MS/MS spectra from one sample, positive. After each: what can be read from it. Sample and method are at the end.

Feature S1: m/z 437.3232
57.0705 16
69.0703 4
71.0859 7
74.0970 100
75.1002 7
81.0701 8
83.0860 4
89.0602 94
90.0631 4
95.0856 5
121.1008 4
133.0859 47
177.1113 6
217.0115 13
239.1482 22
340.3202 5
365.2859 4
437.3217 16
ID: By mass alone: 95.0856 C7H11+, 89.0602 C4H9O2+, 81.0701 C6H9+, 74.0970 C4H12N+, 71.0859 C5H11+, 57.0705 C4H9+. Formula: undetermined. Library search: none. Retention time: 628 s.

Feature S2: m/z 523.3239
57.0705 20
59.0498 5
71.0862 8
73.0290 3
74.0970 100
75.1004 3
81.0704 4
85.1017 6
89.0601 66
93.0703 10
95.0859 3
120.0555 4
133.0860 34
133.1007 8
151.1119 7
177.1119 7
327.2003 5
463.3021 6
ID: Ion C27H48NaO8+, likely [M+Na]+ of C27H48O8; structure open. Retention time: 628 s.
Assigned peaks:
  m/z 151.1119 C10H15O+
  m/z 93.0703 C7H9+
  m/z 85.1017 C6H13+
  m/z 81.0704 C6H9+
  m/z 71.0862 C5H11+
  m/z 59.0498 C3H7O+
  m/z 57.0705 C4H9+

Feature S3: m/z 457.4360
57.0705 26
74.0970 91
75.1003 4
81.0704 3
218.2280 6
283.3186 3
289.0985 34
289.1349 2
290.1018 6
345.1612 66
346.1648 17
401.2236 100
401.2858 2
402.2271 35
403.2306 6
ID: Best ion formula, uncertain: C27H57N2O3+. This scan alone may not settle the call. Much of the strong signal is not assigned to this ion. Retention time: 629 s.

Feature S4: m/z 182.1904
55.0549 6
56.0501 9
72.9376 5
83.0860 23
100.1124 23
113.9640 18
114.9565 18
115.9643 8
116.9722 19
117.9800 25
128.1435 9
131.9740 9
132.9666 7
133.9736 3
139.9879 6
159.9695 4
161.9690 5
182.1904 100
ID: Best ion formula, uncertain: C12H24N+. Retention time: 634 s.

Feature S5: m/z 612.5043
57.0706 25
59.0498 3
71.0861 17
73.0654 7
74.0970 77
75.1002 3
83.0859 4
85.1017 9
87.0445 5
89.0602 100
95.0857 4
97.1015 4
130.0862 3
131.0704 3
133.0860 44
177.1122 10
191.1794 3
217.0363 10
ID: Best ion formula, uncertain: C32H70NO9+. Likely class: Organooxygen compounds. Retention time: 635 s.
Assigned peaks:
  m/z 95.0857 C7H11+
  m/z 87.0445 C4H7O2+
  m/z 85.1017 C6H13+
  m/z 73.0654 C4H9O+
  m/z 71.0861 C5H11+
  m/z 57.0706 C4H9+

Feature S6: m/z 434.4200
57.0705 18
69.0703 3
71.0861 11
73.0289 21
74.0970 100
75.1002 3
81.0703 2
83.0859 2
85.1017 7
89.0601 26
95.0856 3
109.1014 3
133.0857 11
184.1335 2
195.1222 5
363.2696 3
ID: By mass alone: 89.0601 C4H9O2+, 85.1017 C6H13+, 74.0970 C4H12N+, 73.0289 C3H5O2+, 71.0861 C5H11+. Formula: undetermined. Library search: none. Retention time: 628 s.

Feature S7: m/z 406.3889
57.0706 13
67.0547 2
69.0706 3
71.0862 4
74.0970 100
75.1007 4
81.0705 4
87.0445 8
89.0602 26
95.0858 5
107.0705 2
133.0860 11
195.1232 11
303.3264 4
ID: Best ion formula, uncertain: C23H52NO4+. Retention time: 633 s.
Assigned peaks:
  m/z 95.0858 C7H11+
  m/z 87.0445 C4H7O2+
  m/z 57.0706 C4H9+

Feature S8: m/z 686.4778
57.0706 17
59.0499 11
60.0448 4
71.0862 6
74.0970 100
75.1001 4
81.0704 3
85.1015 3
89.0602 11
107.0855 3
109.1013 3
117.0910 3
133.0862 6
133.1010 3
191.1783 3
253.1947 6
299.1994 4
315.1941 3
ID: By mass alone: 89.0602 C4H9O2+, 74.0970 C4H12N+. Formula: undetermined. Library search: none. Retention time: 633 s.

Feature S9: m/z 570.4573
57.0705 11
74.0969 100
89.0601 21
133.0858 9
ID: Best ion formula, uncertain: C29H64NO9+. Likely class: Organooxygen compounds. Retention time: 626 s.
Assigned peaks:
  m/z 89.0601 C4H9O2+
  m/z 57.0705 C4H9+

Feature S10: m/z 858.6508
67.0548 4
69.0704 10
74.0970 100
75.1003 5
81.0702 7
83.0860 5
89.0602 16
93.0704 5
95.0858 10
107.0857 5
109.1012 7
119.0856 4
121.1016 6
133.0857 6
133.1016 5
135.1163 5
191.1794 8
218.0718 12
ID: Best ion formula, uncertain: C44H92NO14+. This scan alone may not settle the call. Retention time: 633 s.
Assigned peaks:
  m/z 191.1794 C14H23+
  m/z 135.1163 C10H15+
  m/z 119.0856 C9H11+
  m/z 109.1012 C8H13+
  m/z 107.0857 C8H11+
  m/z 95.0858 C7H11+
  m/z 93.0704 C7H9+
  m/z 89.0602 C4H9O2+
  m/z 83.0860 C6H11+
  m/z 81.0702 C6H9+
  m/z 69.0704 C5H9+
  m/z 67.0548 C5H7+

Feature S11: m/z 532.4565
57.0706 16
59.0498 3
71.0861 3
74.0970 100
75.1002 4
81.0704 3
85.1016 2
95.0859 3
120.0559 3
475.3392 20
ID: Best ion formula, uncertain: C30H62NO6+. Another ion of the same compound would help confirm this. Retention time: 628 s.
Assigned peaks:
  m/z 74.0970 C4H12N+
  m/z 57.0706 C4H9+

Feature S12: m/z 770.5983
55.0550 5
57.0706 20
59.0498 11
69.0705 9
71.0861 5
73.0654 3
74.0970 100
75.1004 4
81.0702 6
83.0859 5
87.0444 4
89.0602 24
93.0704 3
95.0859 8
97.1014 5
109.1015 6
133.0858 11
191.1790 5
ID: Ion formula C40H84NO12+; adduct and structure open. This scan alone may not settle the call. Retention time: 634 s.
Assigned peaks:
  m/z 191.1790 C14H23+
  m/z 109.1015 C8H13+
  m/z 97.1014 C7H13+
  m/z 95.0859 C7H11+
  m/z 89.0602 C4H9O2+
  m/z 87.0444 C4H7O2+
  m/z 83.0859 C6H11+
  m/z 81.0702 C6H9+
  m/z 71.0861 C5H11+
  m/z 69.0705 C5H9+
  m/z 59.0498 C3H7O+
  m/z 57.0706 C4H9+
  m/z 55.0550 C4H7+

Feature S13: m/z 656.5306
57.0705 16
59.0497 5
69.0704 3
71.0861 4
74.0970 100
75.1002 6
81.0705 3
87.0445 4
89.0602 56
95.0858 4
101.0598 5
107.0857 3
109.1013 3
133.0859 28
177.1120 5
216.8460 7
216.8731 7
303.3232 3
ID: Ion formula C34H74NO10+; adduct and structure open. Likely class: Organooxygen compounds. This scan alone may not settle the call. Retention time: 635 s.
Assigned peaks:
  m/z 101.0598 C5H9O2+
  m/z 87.0445 C4H7O2+
  m/z 59.0497 C3H7O+
  m/z 57.0705 C4H9+

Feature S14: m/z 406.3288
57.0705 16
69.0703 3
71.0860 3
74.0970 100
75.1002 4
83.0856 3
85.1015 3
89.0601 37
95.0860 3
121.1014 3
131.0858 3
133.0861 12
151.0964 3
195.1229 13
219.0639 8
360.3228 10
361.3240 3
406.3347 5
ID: Best ion formula, uncertain: C23H45NNaO3+. Retention time: 629 s.
Assigned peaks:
  m/z 406.3347 C23H45NNaO3+ precursor
  m/z 74.0970 C4H12N+
  m/z 57.0705 C4H9+

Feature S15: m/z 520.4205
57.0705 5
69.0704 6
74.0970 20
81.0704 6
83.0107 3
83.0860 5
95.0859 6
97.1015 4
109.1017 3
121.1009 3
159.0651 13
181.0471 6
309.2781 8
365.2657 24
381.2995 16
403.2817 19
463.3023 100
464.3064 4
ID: By mass alone: 95.0859 C7H11+, 81.0704 C6H9+, 74.0970 C4H12N+, 69.0704 C5H9+. Formula: undetermined. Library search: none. Retention time: 627 s.

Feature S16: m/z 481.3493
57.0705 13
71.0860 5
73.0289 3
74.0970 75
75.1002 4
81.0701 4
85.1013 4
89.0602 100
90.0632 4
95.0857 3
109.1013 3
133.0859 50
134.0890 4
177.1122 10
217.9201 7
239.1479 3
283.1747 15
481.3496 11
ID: By mass alone: 89.0602 C4H9O2+, 74.0970 C4H12N+, 57.0705 C4H9+. Formula: undetermined. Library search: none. Retention time: 628 s.

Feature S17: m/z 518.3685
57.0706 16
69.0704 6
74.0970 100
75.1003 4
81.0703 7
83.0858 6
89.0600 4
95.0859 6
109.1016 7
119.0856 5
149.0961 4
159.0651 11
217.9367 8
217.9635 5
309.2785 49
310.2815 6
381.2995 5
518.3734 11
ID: Ion formula C27H52NO8+; adduct and structure open. This scan alone may not settle the call. Retention time: 628 s.
Assigned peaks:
  m/z 518.3734 C27H52NO8+ precursor
  m/z 309.2785 C20H37O2+
  m/z 159.0651 C7H11O4+
  m/z 119.0856 C9H11+
  m/z 109.1016 C8H13+
  m/z 95.0859 C7H11+
  m/z 83.0858 C6H11+
  m/z 81.0703 C6H9+
  m/z 69.0704 C5H9+
  m/z 57.0706 C4H9+

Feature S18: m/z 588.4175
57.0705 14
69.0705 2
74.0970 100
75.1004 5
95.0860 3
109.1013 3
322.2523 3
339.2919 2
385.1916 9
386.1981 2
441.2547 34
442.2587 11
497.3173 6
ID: By mass alone: 74.0970 C4H12N+, 57.0705 C4H9+. Formula: undetermined. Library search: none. Retention time: 631 s.

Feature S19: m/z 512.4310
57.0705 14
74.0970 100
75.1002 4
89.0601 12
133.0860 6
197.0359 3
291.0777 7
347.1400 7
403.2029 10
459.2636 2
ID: Best ion formula, uncertain: C30H58NO5+. Another ion of the same compound would help confirm this. Retention time: 635 s.
Assigned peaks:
  m/z 74.0970 C4H12N+
  m/z 57.0705 C4H9+

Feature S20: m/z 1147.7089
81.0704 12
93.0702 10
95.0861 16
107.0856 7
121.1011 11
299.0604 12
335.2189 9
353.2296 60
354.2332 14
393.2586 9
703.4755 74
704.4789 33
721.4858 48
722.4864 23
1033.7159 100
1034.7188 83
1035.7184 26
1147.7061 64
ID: By mass alone: 107.0856 C8H11+, 95.0861 C7H11+, 93.0702 C7H9+, 81.0704 C6H9+. Formula: undetermined. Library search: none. Retention time: 634 s.

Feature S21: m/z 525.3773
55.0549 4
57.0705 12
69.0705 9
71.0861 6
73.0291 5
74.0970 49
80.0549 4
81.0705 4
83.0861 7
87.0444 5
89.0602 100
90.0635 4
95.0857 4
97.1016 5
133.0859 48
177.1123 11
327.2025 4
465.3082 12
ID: By mass alone: 97.1016 C7H13+, 89.0602 C4H9O2+, 87.0444 C4H7O2+, 83.0861 C6H11+, 74.0970 C4H12N+, 73.0291 C3H5O2+, 71.0861 C5H11+, 69.0705 C5H9+. Formula: undetermined. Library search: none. Retention time: 627 s.

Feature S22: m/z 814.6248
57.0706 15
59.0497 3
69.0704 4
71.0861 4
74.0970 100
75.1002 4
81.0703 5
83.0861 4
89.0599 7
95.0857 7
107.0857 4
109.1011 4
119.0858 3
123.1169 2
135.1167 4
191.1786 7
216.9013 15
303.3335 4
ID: Ion formula C42H88NO13+; adduct and structure open. Likely class: Organooxygen compounds. This scan alone may not settle the call. Retention time: 634 s.
Assigned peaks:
  m/z 95.0857 C7H11+
  m/z 89.0599 C4H9O2+
  m/z 81.0703 C6H9+
  m/z 57.0706 C4H9+

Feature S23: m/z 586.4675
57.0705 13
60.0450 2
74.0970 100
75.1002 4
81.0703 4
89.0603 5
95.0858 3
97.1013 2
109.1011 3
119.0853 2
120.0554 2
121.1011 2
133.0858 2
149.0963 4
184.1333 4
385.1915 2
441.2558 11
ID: Formula candidates: C33H64NO7+ (score 0.81, explains 79%). Under C33H64NO7+: assigned ions: 184.1333 C10H18NO2+, 74.0970 C4H12N+, 57.0705 C4H9+. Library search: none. Retention time: 629 s.

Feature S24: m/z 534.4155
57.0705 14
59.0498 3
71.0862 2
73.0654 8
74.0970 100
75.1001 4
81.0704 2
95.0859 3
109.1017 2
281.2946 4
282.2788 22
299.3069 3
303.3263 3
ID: Formula candidates: C32H56NO5+ (score 0.63, explains 55%). Under C32H56NO5+: peaks explained: 282.2788 C18H36NO+, 74.0970 C4H12N+, 73.0654 C4H9O+, 57.0705 C4H9+. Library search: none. Retention time: 632 s.

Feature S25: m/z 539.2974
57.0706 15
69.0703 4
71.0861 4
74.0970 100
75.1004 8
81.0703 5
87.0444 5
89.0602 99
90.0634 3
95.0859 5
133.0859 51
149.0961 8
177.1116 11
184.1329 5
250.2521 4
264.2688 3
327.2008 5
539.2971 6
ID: Ion C27H48KO8+, likely [M+K]+ of C27H48O8; structure open. Another ion of the same compound would help confirm this. Retention time: 627 s.
Assigned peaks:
  m/z 539.2971 C27H48KO8+ precursor
  m/z 95.0859 C7H11+
  m/z 87.0444 C4H7O2+
  m/z 81.0703 C6H9+
  m/z 57.0706 C4H9+

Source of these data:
Source given for the study: environmental samples
Mass spectrometer: Q Exactive HF
Preparation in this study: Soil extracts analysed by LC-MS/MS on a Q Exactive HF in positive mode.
Setting: forest
Method: positive mode LC-MS/MS, Q Exactive HF
Material: forest soil
Study: Tuebingen Forest Soil Meta-Metabolome
